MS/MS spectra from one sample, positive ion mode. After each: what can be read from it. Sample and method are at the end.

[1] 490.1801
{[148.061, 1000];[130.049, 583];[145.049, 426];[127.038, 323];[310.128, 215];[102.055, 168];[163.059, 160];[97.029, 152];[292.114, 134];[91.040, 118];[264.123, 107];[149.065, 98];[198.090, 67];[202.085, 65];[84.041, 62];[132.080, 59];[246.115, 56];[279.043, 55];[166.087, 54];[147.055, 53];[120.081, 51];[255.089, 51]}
Fragments with one fitting formula: 166.087 C9H12NO2+, 130.049 C5H8NO3+, 120.081 C8H10N+, 102.055 C4H8NO2+, 97.029 C5H5O2+. Formula: undetermined. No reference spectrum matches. Observed at 0.5 min.

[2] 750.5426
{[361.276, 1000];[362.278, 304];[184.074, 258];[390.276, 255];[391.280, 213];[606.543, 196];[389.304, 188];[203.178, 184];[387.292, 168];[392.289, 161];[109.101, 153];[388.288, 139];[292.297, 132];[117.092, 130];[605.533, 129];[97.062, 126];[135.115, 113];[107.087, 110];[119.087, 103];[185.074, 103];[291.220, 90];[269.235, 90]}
C43H77NO7P+; most likely C43H76NO7P as [M+H]+. No structure assigned. Likely class: Glycerophospholipids. Confidence 0.88. Observed at 9.4 min.
Assigned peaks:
109.101 = C8H13+
117.092 = C6H13O2+
184.074 = C5H15NO4P+
203.178 = C15H23+
361.276 = C26H35N+•
387.292 = C28H37N+•
389.304 = C25H41O3+
390.276 = C20H41NO4P+
606.543 = C38H72NO4+

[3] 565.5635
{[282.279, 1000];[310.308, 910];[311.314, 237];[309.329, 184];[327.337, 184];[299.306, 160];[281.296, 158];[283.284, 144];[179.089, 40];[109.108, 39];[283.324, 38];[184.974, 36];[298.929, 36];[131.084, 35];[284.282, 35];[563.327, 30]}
Likely N-[2-(hexadecanoylamino)ethyl]octadecanamide, CCCCCCCCCCCCCCCCCC(=O)NCCNC(=O)CCCCCCCCCCCCCCC or a close isomer (C36H72N2O2, [M+H]+). Likely class: Fatty Acyls. A better scan would help confirm this. Confidence 0.71. Observed at 9.2 min.
Structure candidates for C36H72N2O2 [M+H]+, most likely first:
N-[2-(hexadecanoylamino)ethyl]octadecanamide, CCCCCCCCCCCCCCCCCC(=O)NCCNC(=O)CCCCCCCCCCCCCCC: 0.71
something else: 0.29
Assigned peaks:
281.296 = C18H37N2+
282.279 = C18H36NO+
299.306 = C18H39N2O+
327.337 = C20H43N2O+

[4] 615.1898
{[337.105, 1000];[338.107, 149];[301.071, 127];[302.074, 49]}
Formula: undetermined. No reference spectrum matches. Observed at 2.6 min.

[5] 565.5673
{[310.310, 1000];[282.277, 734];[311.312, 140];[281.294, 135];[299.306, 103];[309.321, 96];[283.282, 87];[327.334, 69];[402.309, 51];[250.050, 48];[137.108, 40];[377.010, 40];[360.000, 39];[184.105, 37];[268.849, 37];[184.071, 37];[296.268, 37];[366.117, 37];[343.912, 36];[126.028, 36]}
Likely N-[2-(hexadecanoylamino)ethyl]octadecanamide, CCCCCCCCCCCCCCCCCC(=O)NCCNC(=O)CCCCCCCCCCCCCCC or a close isomer (C36H72N2O2, [M+H]+). Likely class: Fatty Acyls. A better scan would help confirm this. Confidence 0.74. Observed at 9.1 min.
Structure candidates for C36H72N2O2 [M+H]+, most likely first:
N-[2-(hexadecanoylamino)ethyl]octadecanamide, CCCCCCCCCCCCCCCCCC(=O)NCCNC(=O)CCCCCCCCCCCCCCC: 0.74
something else: 0.26
Assigned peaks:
137.108 = C8H13N2+
281.294 = C18H37N2+
299.306 = C18H39N2O+
310.310 = C20H40NO+

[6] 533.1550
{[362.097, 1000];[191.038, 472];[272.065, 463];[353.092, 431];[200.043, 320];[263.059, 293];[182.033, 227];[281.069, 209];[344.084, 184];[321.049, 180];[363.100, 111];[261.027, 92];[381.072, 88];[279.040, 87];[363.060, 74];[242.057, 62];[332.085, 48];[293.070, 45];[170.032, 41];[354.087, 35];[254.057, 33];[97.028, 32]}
Losses from the precursor: C6H12O6 to 353.092. Formula candidates: C20H29N4O11S+, score 0.14. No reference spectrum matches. Observed at 0.4 min.

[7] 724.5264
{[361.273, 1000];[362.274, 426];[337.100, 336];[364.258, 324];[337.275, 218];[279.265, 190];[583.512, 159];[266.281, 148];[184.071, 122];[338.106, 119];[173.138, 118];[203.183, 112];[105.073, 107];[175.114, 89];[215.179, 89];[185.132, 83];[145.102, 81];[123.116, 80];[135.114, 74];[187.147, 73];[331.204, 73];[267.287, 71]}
Composition C41H75NO7P+; not identified further. Observed at 9.3 min.

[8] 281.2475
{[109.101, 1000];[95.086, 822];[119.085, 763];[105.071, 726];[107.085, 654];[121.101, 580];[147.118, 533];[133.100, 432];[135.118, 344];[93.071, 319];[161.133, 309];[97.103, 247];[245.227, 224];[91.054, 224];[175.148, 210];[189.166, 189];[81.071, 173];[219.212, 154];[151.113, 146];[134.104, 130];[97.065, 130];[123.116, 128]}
Composition C18H33O2+; not identified further. A better scan would help confirm this. Confidence 0.97. Observed at 8.1 min.
Assigned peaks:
91.054 = C7H7+
95.086 = C7H11+
97.065 = C6H9O+
105.071 = C8H9+
107.085 = C8H11+
109.101 = C8H13+
119.085 = C9H11+
121.101 = C9H13+
123.116 = C9H15+
219.212 = C16H27+
245.227 = C18H29+

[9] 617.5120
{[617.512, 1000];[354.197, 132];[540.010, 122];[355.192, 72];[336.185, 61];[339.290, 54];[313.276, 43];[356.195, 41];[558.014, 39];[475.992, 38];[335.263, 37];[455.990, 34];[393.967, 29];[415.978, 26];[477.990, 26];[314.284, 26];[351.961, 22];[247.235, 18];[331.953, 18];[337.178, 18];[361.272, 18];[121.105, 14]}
Ion formula probably C37H70NaO5+. A better scan would help confirm this. Observed at 8.5 min.

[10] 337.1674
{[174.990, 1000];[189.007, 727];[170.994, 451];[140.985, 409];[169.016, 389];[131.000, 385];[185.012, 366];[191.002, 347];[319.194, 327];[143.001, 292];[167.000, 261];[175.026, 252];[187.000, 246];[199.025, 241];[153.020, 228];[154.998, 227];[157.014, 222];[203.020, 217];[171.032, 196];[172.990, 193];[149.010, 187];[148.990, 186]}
Likely metal adduct ion. Confidence 0.71. Observed at 8.1 min.

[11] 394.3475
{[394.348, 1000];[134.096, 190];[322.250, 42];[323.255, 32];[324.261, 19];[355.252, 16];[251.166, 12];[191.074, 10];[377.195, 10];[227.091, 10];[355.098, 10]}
Likely DODPA, CC(C)(C)CC(C)(C)c1ccc(Nc2ccc(C(C)(C)CC(C)(C)C)cc2)cc1 or a close isomer (C28H43N, [M+H]+). Likely class: Benzene and substituted derivatives. A better scan would help confirm this. Confidence 0.74. Observed at 9.9 min.
Structure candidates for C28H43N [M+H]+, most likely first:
DODPA, CC(C)(C)CC(C)(C)c1ccc(Nc2ccc(C(C)(C)CC(C)(C)C)cc2)cc1: 0.43
CCCCCC(C)(C)c1ccc(Nc2ccc(C(C)(C)CCCCC)cc2)cc1: 0.09
CCCC(C)C(C)(C)c1ccc(Nc2ccc(C(C)(C)C(C)CCC)cc2)cc1: 0.03
something else: 0.45
Assigned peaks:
134.096 = C9H12N+
394.348 = precursor

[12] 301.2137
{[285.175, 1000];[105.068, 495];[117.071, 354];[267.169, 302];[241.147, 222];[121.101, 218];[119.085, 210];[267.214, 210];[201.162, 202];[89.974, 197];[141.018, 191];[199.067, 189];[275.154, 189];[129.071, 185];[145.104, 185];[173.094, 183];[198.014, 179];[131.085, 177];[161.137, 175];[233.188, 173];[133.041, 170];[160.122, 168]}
Ion formula probably C18H30NaO2+. Some main peaks are unassigned, so the spectrum may be mixed. Observed at 7.7 min.

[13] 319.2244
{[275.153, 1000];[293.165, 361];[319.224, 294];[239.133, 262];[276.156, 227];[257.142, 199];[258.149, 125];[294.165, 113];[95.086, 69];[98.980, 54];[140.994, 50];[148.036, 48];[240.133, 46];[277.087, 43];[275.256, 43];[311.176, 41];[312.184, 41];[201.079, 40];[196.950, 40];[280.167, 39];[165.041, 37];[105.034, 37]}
Composition C18H32NaO3+; not identified further. This ion alone may not settle the call. Some main peaks are unassigned, so the spectrum may be mixed. Observed at 6.9 min.

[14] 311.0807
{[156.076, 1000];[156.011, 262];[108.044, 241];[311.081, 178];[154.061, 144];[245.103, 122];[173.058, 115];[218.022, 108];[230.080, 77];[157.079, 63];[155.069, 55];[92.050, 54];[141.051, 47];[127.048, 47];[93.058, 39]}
[M+H]+ of C12H14N4O4S, probably Sulfadimethoxine, COc1cc(NS(=O)(=O)c2ccc(N)cc2)nc(OC)n1. Likely class: Benzene and substituted derivatives. Confidence 0.78. Observed at 3.8 min.
Structure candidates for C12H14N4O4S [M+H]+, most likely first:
Sulfadimethoxine, COc1cc(NS(=O)(=O)c2ccc(N)cc2)nc(OC)n1: 0.78
sulphamoprine, COc1cc(OC)nc(NS(=O)(=O)c2ccc(N)cc2)n1: 0.09
Sulfadoxine, COc1ncnc(NS(=O)(=O)c2ccc(N)cc2)c1OC: 0.05
something else: 0.08
Assigned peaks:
92.050 = C6H6N+ (*c1ccc(N)cc1)
108.044 = C6H6NO+
154.061 = C6H8N3O2+ (*Nc1cc(OC)nc(OC)n1)
156.011 = C6H6NO2S+ (*S(=O)(=O)c1ccc(N)cc1)
156.076 = C6H10N3O2+ (*Nc1cc(OC)nc(OC)n1)
173.058 = C9H7N3O+•
218.022 = C6H8N3O4S+ (*S(=O)(=O)Nc1cc(OC)nc(OC)n1)
245.103 = C12H13N4O2+
311.081 = precursor

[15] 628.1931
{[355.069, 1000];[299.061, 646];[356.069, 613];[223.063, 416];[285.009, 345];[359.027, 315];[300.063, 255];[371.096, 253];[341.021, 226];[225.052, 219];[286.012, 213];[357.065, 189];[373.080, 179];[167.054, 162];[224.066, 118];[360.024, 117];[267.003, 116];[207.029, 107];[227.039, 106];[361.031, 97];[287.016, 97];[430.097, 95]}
Likely siloxane background ion. Confidence 0.95. Observed at 9.1 min.

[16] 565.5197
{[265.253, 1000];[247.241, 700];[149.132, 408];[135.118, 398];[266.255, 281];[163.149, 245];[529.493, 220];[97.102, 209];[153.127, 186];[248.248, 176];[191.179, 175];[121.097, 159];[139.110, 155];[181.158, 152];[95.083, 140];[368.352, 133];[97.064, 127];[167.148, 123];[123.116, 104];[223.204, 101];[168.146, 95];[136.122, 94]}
Composition C36H69O4+; not identified further. A better scan would help confirm this. Confidence 0.97. Observed at 8.5 min.
Assigned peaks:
97.064 = C6H9O+
123.116 = C9H15+
149.132 = C11H17+
153.127 = C10H17O+
181.158 = C12H21O+
191.179 = C14H23+
247.241 = C18H31+
265.253 = C18H33O+

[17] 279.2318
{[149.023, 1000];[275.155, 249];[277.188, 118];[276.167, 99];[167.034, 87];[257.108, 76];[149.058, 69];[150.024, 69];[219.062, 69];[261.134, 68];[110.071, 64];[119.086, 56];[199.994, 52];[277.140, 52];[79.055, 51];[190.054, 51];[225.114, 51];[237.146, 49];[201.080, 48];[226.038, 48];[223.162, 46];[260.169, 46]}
Ion formula probably C18H31O2+. A better scan would help confirm this. Some main peaks are unassigned, so the spectrum may be mixed. Observed at 7.0 min.

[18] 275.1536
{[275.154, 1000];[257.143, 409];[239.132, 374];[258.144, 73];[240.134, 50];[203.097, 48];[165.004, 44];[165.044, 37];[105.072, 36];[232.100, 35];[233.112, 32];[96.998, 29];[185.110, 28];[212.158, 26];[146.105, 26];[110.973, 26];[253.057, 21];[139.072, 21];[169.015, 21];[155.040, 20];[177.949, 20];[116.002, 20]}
Losses from the precursor: H2O to 257.143, 2 H2O to 239.132. Formula: undetermined. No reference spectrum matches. Observed at 7.0 min.

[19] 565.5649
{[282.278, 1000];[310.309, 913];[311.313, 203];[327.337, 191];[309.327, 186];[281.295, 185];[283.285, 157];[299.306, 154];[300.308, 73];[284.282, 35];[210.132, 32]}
Likely N-[2-(hexadecanoylamino)ethyl]octadecanamide, CCCCCCCCCCCCCCCCCC(=O)NCCNC(=O)CCCCCCCCCCCCCCC or a close isomer (C36H72N2O2, [M+H]+). Likely class: Fatty Acyls. Confidence 0.73. Observed at 9.7 min.
Structure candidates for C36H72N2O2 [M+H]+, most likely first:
N-[2-(hexadecanoylamino)ethyl]octadecanamide, CCCCCCCCCCCCCCCCCC(=O)NCCNC(=O)CCCCCCCCCCCCCCC: 0.73
something else: 0.27
Assigned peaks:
281.295 = C18H37N2+
282.278 = C18H36NO+
299.306 = C18H39N2O+
309.327 = C20H41N2+
310.309 = C20H40NO+
327.337 = C20H43N2O+

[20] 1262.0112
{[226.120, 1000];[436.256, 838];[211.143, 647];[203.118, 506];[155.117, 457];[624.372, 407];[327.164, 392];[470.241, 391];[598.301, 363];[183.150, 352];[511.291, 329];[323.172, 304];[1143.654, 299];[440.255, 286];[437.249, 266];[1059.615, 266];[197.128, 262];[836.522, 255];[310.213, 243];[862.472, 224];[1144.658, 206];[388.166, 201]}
Formula: undetermined. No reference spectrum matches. Observed at 5.2 min.

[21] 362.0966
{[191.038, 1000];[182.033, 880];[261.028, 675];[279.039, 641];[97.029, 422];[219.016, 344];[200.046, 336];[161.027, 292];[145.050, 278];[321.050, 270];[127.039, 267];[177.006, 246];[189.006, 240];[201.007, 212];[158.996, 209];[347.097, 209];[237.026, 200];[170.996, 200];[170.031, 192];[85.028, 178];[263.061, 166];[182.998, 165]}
Losses from the precursor: C6H12O6 to 182.033. Fragments with one fitting formula: 127.039 C6H7O3+, 97.029 C5H5O2+, 85.028 C4H5O2+. Formula: undetermined. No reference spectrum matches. Observed at 0.4 min.

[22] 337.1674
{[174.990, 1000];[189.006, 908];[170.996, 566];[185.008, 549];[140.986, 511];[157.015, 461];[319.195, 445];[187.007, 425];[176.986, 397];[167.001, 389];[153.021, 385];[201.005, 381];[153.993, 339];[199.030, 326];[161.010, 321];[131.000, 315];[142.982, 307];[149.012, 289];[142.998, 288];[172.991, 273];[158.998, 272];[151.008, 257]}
Likely metal adduct ion. Confidence 0.71. Observed at 8.2 min.

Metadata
Organism or sample type: Homo sapiens
Instrument: maXis
Sample metadata: material: breast milk; clinical group: healthy; method: positive ESI, C18 RP-UPLC, maXis Impact, 10 uL injection; extract: methanol-water (4:1)
